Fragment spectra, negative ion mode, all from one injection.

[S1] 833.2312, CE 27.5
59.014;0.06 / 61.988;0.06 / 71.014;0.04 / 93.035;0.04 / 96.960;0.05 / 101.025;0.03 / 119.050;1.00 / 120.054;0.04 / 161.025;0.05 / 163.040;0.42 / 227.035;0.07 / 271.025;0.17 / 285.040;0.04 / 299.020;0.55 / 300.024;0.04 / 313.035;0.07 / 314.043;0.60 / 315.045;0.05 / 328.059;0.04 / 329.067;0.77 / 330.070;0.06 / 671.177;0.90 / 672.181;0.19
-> Tentative composition C42H41O18-.
Peak formulas, by exact mass: m/z 671.177 C36H31O13- | m/z 329.067 C17H13O7- | m/z 314.043 C16H10O7-• | m/z 285.040 C15H9O6- | m/z 227.035 C13H7O4- | m/z 163.040 C9H7O3- | m/z 161.025 C9H5O3- | m/z 119.050 C8H7O- | m/z 93.035 C6H5O- | m/z 71.014 C3H3O2- | m/z 59.014 C2H3O2-

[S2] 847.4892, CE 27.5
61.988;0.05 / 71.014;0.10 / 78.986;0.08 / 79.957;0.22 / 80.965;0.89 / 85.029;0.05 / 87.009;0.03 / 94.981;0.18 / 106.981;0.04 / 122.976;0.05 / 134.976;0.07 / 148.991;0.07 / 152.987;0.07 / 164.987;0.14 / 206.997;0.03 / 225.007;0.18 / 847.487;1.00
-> By mass alone: 85.029 C4H5O2-, 71.014 C3H3O2-. Formula: undetermined. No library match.

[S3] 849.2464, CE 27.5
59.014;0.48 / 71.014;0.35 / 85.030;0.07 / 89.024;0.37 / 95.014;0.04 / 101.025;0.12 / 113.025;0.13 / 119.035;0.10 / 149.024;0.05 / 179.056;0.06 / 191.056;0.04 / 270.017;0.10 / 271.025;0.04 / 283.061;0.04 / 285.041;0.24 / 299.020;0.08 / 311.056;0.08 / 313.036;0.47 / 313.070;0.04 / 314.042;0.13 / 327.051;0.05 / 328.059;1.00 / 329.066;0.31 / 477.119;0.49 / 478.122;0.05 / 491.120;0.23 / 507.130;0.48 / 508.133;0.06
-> Tentative composition C39H45O21-.
Peak formulas, by exact mass: m/z 507.130 C27H23O10- | m/z 491.120 C23H23O12- | m/z 477.119 C26H21O9- | m/z 328.059 C17H12O7-• | m/z 327.051 C17H11O7- | m/z 313.036 C16H9O7- | m/z 311.056 C17H11O6- | m/z 285.041 C15H9O6- | m/z 283.061 C16H11O5- | m/z 191.056 C7H11O6- | m/z 179.056 C6H11O6- | m/z 149.024 C8H5O3- | m/z 119.035 C4H7O4- | m/z 113.025 C5H5O3- | m/z 101.025 C4H5O3- | m/z 89.024 C3H5O3- | m/z 85.030 C4H5O2- | m/z 71.014 C3H3O2- | m/z 59.014 C2H3O2-

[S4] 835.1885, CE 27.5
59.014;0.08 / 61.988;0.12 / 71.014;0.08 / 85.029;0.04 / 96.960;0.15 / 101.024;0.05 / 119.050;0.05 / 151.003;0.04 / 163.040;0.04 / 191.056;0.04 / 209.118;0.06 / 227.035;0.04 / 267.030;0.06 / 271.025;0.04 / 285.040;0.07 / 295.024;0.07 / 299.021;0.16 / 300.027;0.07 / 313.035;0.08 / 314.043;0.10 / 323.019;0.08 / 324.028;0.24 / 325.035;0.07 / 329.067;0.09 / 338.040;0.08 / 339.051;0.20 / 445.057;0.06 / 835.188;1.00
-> By mass alone: 119.050 C8H7O-, 101.024 C4H5O3-, 85.029 C4H5O2-, 71.014 C3H3O2-, 59.014 C2H3O2-. Formula: undetermined. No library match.

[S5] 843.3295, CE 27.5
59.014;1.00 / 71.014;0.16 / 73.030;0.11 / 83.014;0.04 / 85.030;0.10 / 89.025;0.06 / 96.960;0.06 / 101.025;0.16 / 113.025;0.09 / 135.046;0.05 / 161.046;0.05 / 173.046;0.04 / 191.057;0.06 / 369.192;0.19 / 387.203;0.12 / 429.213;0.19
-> Tentative composition C39H55O20-.
Peak formulas, by exact mass: m/z 429.213 C21H33O9- | m/z 387.203 C19H31O8- | m/z 369.192 C19H29O7- | m/z 191.057 C7H11O6- | m/z 161.046 C6H9O5- | m/z 135.046 C8H7O2- | m/z 113.025 C5H5O3- | m/z 101.025 C4H5O3- | m/z 89.025 C3H5O3- | m/z 85.030 C4H5O2- | m/z 83.014 C4H3O2- | m/z 73.030 C3H5O2- | m/z 71.014 C3H3O2- | m/z 59.014 C2H3O2-

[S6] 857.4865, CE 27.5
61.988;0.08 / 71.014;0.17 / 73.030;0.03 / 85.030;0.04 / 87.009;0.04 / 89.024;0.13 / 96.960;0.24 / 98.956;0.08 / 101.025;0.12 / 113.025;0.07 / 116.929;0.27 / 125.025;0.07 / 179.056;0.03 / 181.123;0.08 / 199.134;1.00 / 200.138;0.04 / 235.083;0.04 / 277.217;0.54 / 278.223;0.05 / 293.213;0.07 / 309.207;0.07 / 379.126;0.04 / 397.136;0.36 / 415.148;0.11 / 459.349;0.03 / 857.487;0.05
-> By mass alone: 125.025 C6H5O3-, 113.025 C5H5O3-, 101.025 C4H5O3-, 89.024 C3H5O3-, 71.014 C3H3O2-. Formula: undetermined. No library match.

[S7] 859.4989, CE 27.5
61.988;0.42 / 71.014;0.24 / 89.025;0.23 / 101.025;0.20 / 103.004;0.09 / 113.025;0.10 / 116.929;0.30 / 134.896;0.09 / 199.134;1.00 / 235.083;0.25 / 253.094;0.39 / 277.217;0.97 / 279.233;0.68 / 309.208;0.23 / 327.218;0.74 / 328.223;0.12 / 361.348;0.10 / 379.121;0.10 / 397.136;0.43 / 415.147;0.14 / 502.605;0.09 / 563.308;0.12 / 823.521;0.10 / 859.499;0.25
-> By mass alone: 113.025 C5H5O3-, 103.004 C3H3O4-, 101.025 C4H5O3-, 89.025 C3H5O3-, 71.014 C3H3O2-. Possible markers: 89.025 (lactate). Formula: undetermined. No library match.

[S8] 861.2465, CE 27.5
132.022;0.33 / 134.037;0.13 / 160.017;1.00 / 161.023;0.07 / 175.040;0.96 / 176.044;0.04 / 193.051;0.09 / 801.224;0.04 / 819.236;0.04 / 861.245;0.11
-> Tentatively COc1cc(C=CC(=O)OCC2OC(COC(C)=O)(OC3OC(COC(C)=O)C(OC(C)=O)C(OC(C)=O)C3O)C(OC(=O)C=Cc3ccc(O)c(OC)c3)C2O)ccc1O or a related isomer (C40H46O21, [M-H]-). Likely class: Carboxylic acids and derivatives.
Peak formulas, by exact mass: m/z 861.245 C40H45O21- (precursor) | m/z 819.236 C38H43O20- (loss of C2H2O) | m/z 801.224 C38H41O19- (loss of C2H4O2) | m/z 193.051 C10H9O4- | m/z 175.040 C10H7O3- | m/z 134.037 C8H6O2-•

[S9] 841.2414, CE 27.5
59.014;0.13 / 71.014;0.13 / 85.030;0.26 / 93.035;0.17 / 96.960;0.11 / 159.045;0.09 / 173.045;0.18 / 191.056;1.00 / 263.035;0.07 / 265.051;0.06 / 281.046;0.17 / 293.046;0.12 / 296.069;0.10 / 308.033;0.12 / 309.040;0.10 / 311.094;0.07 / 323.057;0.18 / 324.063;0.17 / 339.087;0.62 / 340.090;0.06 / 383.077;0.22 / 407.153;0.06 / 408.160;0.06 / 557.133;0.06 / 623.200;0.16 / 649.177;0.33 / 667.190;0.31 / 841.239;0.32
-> Tentative composition C37H45O22-.
Peak formulas, by exact mass: m/z 841.239 C37H45O22- (precursor) | m/z 667.190 C30H35O17- | m/z 649.177 C30H33O16- | m/z 623.200 C29H35O15- | m/z 557.133 C27H25O13- | m/z 383.077 C20H15O8- | m/z 339.087 C19H15O6- | m/z 323.057 C18H11O6- | m/z 311.094 C18H15O5- | m/z 293.046 C17H9O5- | m/z 281.046 C16H9O5- | m/z 265.051 C16H9O4- | m/z 191.056 C7H11O6- | m/z 173.045 C7H9O5- | m/z 159.045 C10H7O2- | m/z 93.035 C6H5O- | m/z 85.030 C4H5O2- | m/z 71.014 C3H3O2- | m/z 59.014 C2H3O2-

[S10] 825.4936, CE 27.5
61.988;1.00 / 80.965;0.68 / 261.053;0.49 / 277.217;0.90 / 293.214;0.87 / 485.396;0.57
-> Tentative composition C44H74O12P-.
Peak formulas, by exact mass: m/z 293.214 C18H29O3- | m/z 277.217 C18H29O2- | m/z 261.053 C10H14O6P-

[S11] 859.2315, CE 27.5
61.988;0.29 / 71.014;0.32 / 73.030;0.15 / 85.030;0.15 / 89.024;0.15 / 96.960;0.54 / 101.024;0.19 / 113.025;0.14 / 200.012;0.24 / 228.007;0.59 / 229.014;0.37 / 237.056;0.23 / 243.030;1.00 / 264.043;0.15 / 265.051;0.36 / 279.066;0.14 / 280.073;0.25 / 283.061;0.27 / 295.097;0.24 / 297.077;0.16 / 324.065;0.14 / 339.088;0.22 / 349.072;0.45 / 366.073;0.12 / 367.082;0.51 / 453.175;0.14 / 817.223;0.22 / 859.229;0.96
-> Losses from the precursor: C2H2O to 817.223. By mass alone: 113.025 C5H5O3-, 101.024 C4H5O3-, 89.024 C3H5O3-, 85.030 C4H5O2-, 73.030 C3H5O2-, 71.014 C3H3O2-. Formula: undetermined. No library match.

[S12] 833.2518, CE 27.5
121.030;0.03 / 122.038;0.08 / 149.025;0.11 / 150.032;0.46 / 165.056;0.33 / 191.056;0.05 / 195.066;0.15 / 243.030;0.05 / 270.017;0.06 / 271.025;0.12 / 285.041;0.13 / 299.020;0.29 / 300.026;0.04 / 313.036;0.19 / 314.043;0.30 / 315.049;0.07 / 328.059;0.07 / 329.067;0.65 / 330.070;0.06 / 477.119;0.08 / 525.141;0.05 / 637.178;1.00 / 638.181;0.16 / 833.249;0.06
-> Ion C39H45O20-, likely [M-H]- of C39H46O20; structure open.
Peak formulas, by exact mass: m/z 833.249 C39H45O20- (precursor) | m/z 637.178 C29H33O16- | m/z 525.141 C27H25O11- | m/z 477.119 C26H21O9- | m/z 329.067 C17H13O7- | m/z 314.043 C16H10O7-• | m/z 313.036 C16H9O7- | m/z 285.041 C15H9O6- | m/z 243.030 C13H7O5- | m/z 195.066 C10H11O4- | m/z 191.056 C7H11O6- | m/z 165.056 C9H9O3- | m/z 150.032 C8H6O3-• | m/z 149.025 C8H5O3-

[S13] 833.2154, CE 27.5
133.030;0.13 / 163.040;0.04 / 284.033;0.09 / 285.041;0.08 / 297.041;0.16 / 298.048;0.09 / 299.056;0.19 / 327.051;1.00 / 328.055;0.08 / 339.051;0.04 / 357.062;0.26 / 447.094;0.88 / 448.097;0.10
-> Tentative composition C38H41O21-.
Peak formulas, by exact mass: m/z 447.094 C21H19O11- | m/z 357.062 C18H13O8- | m/z 339.051 C18H11O7- | m/z 327.051 C17H11O7- | m/z 299.056 C16H11O6- | m/z 297.041 C16H9O6- | m/z 285.041 C15H9O6- | m/z 133.030 C8H5O2-

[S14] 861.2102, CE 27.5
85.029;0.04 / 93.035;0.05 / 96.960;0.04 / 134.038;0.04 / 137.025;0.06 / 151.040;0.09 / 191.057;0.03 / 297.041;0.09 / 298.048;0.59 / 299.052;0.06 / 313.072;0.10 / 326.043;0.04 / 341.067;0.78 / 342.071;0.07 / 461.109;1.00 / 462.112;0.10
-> Tentative composition C39H41O22-.
Peak formulas, by exact mass: m/z 461.109 C22H21O11- | m/z 341.067 C18H13O7- | m/z 313.072 C17H13O6- | m/z 298.048 C16H10O6-• | m/z 297.041 C16H9O6- | m/z 151.040 C8H7O3- | m/z 137.025 C7H5O3- | m/z 93.035 C6H5O-

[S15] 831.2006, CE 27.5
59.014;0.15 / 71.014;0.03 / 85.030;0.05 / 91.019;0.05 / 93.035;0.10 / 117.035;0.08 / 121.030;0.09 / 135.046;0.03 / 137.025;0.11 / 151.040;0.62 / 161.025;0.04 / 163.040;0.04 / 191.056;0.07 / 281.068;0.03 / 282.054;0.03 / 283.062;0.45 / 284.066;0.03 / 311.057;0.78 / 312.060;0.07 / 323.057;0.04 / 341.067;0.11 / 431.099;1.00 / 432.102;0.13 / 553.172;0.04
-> Tentative composition C38H39O21-.
Peak formulas, by exact mass: m/z 553.172 C29H29O11- | m/z 431.099 C21H19O10- | m/z 341.067 C18H13O7- | m/z 311.057 C17H11O6- | m/z 283.062 C16H11O5- | m/z 191.056 C7H11O6- | m/z 151.040 C8H7O3- | m/z 137.025 C7H5O3- | m/z 121.030 C7H5O2- | m/z 117.035 C8H5O- | m/z 93.035 C6H5O- | m/z 85.030 C4H5O2- | m/z 59.014 C2H3O2-

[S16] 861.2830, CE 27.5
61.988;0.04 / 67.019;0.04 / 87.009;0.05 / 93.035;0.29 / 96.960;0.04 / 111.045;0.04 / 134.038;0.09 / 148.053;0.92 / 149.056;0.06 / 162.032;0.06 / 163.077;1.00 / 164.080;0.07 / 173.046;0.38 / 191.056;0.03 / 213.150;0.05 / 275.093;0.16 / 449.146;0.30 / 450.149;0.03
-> By mass alone: 173.046 C7H9O5-, 93.035 C6H5O-. Possible markers: 93.035 (phenolate). Formula: undetermined. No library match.

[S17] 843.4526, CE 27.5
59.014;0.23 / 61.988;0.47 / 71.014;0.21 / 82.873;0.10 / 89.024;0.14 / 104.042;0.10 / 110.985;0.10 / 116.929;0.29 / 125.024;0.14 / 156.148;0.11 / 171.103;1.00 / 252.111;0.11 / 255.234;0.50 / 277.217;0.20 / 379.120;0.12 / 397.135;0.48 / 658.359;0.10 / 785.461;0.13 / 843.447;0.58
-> By mass alone: 171.103 C9H15O3-, 89.024 C3H5O3-, 71.014 C3H3O2-, 59.014 C2H3O2-. Formula: undetermined. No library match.

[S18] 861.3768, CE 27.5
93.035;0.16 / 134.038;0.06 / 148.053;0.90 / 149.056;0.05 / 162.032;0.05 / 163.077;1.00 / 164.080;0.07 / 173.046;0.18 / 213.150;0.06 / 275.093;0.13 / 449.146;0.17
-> By mass alone: 173.046 C7H9O5-, 93.035 C6H5O-. Possible markers: 93.035 (phenolate). Formula: undetermined. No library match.

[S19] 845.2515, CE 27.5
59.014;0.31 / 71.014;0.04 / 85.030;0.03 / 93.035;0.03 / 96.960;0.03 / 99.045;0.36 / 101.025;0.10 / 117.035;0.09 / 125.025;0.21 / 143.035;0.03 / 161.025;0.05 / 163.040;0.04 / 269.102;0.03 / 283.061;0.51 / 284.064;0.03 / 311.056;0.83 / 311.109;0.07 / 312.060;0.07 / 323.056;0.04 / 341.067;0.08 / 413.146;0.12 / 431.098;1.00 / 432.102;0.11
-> Tentative composition C40H45O20-.
Peak formulas, by exact mass: m/z 431.098 C21H19O10- | m/z 413.146 C19H25O10- | m/z 341.067 C18H13O7- | m/z 311.109 C22H15O2- | m/z 311.056 C17H11O6- | m/z 283.061 C16H11O5- | m/z 163.040 C9H7O3- | m/z 161.025 C9H5O3- | m/z 125.025 C6H5O3- | m/z 117.035 C8H5O- | m/z 101.025 C4H5O3- | m/z 99.045 C5H7O2- | m/z 59.014 C2H3O2-

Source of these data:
Source given for the study: Phyllostachys edulis
Instrument: Q Exactive
Title: Reference metabolome of Phyllostachys edulis, several tissues, redundant spectra removed
